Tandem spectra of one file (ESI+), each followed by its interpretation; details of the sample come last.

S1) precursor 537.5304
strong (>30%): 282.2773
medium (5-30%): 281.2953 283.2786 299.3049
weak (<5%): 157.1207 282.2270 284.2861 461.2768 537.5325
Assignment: [M+H]+ of C34H68N2O2; a weak lead is N-[2-(hexadecanoylamino)ethyl]hexadecanamide, CCCCCCCCCCCCCCCC(=O)NCCNC(=O)CCCCCCCCCCCCCCC or something close to it. Class: Fatty Acyls. Confidence 0.65. Eluted at 762 s.
Structure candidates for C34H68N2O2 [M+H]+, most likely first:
N-[2-(hexadecanoylamino)ethyl]hexadecanamide, CCCCCCCCCCCCCCCC(=O)NCCNC(=O)CCCCCCCCCCCCCCC 0.65
none of these 0.35
Peak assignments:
281.2953 C18H37N2+
282.2773 C18H36NO+
299.3049 C18H39N2O+
537.5325 C34H69N2O2+ precursor

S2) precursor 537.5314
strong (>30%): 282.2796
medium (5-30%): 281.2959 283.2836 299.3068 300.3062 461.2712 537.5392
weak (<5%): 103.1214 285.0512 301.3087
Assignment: [M+H]+ of C34H68N2O2; a weak lead is N-[2-(hexadecanoylamino)ethyl]hexadecanamide, CCCCCCCCCCCCCCCC(=O)NCCNC(=O)CCCCCCCCCCCCCCC or something close to it. Class: Fatty Acyls. Confidence 0.63. Eluted at 793 s.
Structure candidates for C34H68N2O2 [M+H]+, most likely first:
N-[2-(hexadecanoylamino)ethyl]hexadecanamide, CCCCCCCCCCCCCCCC(=O)NCCNC(=O)CCCCCCCCCCCCCCC 0.63
none of these 0.37
Peak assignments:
281.2959 C18H37N2+
282.2796 C18H36NO+
299.3068 C18H39N2O+
537.5392 C34H69N2O2+ precursor

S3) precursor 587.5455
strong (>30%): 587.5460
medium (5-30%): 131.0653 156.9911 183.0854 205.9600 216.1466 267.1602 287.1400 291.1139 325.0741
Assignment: Composition C36H72N2NaO2+; not identified further. This ion alone may not settle the call. Eluted at 785 s.

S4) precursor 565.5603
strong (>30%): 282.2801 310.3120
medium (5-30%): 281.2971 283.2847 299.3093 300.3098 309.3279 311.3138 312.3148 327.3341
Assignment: [M+H]+ of C36H72N2O2; a weak lead is N-[2-(hexadecanoylamino)ethyl]octadecanamide, CCCCCCCCCCCCCCCCCC(=O)NCCNC(=O)CCCCCCCCCCCCCCC or something close to it. This scan alone may not settle the call. Confidence 0.62. Eluted at 705 s.
Structure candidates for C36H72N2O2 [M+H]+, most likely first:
N-[2-(hexadecanoylamino)ethyl]octadecanamide, CCCCCCCCCCCCCCCCCC(=O)NCCNC(=O)CCCCCCCCCCCCCCC 0.62
none of these 0.38
Peak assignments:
281.2971 C18H37N2+
282.2801 C18H36NO+
299.3093 C18H39N2O+
309.3279 C20H41N2+
310.3120 C20H40NO+
327.3341 C20H43N2O+

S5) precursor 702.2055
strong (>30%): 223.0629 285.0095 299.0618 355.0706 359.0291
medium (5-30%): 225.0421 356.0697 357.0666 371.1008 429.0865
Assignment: Likely siloxane background ion. Confidence 0.95. Eluted at 772 s.

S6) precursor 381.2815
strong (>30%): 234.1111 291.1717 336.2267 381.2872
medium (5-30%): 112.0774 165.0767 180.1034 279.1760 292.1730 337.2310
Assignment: Tentative composition C20H37N4O3+. This scan alone may not settle the call. Eluted at 791 s.

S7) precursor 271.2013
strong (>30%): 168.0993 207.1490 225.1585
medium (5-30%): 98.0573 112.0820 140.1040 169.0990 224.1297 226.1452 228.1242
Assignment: Mass differences fit C2H7N to 226.1452, C2H6O to 225.1585. Eluted at 797 s.

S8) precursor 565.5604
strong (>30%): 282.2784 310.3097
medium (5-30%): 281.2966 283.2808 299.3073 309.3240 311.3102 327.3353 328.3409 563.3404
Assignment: [M+H]+ of C36H72N2O2; a weak lead is N-[2-(hexadecanoylamino)ethyl]octadecanamide, CCCCCCCCCCCCCCCCCC(=O)NCCNC(=O)CCCCCCCCCCCCCCC or something close to it. This scan alone may not settle the call. Confidence 0.63. Eluted at 738 s.
Structure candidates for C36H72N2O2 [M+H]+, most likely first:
N-[2-(hexadecanoylamino)ethyl]octadecanamide, CCCCCCCCCCCCCCCCCC(=O)NCCNC(=O)CCCCCCCCCCCCCCC 0.63
none of these 0.37
Peak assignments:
281.2966 C18H37N2+
282.2784 C18H36NO+
299.3073 C18H39N2O+
309.3240 C20H41N2+
310.3097 C20H40NO+
327.3353 C20H43N2O+

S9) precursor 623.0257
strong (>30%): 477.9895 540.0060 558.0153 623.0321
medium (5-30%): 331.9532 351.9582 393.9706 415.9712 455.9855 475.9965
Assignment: Likely inorganic or metal-containing ion. Confidence 0.80. Eluted at 765 s.

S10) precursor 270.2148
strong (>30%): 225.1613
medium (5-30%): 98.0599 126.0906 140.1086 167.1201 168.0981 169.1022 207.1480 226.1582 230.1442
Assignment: Tentative composition C14H28N3O2+. This scan alone may not settle the call. Confidence 0.82. Eluted at 783 s.
Peak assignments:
98.0599 C5H8NO+
126.0906 C7H12NO+
140.1086 C8H14NO+
207.1480 C12H19N2O+ loss of C2H9NO
225.1613 C12H21N2O2+ loss of C2H7N

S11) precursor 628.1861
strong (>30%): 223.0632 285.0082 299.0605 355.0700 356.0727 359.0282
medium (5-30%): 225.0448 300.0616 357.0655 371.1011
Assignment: No annotation. Eluted at 742 s.

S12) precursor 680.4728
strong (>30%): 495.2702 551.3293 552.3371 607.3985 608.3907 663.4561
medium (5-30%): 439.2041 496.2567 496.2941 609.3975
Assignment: Tentative composition C42H67NO4P+. This scan alone may not settle the call. Confidence 0.65. Eluted at 799 s.
Peak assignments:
439.2041 C26H32O4P+
495.2702 C30H40O4P+
496.2567 C29H39NO4P+
496.2941 C30H43NO3P+
551.3293 C34H48O4P+
608.3907 C37H55NO4P+ loss of C5H12
663.4561 C42H64O4P+ loss of NH3

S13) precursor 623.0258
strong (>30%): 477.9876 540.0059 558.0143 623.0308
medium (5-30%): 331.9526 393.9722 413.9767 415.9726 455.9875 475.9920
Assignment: Likely inorganic or metal-containing ion. Confidence 0.80. Eluted at 701 s.

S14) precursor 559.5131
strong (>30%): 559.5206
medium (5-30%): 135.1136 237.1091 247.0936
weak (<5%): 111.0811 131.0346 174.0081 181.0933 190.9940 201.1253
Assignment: Composition C34H68N2NaO2+; not identified further. This ion alone may not settle the call. Eluted at 761 s.

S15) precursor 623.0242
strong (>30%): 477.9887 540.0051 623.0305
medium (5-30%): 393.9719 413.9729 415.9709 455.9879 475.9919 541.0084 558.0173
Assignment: Likely inorganic or metal-containing ion. Confidence 0.80. Eluted at 731 s.

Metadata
Species named by the depositors: Colostethus panamansis
Instrument: maXis
Extract: ethyl acetate
Medium: R2A broth
Setting: ventral skin
Data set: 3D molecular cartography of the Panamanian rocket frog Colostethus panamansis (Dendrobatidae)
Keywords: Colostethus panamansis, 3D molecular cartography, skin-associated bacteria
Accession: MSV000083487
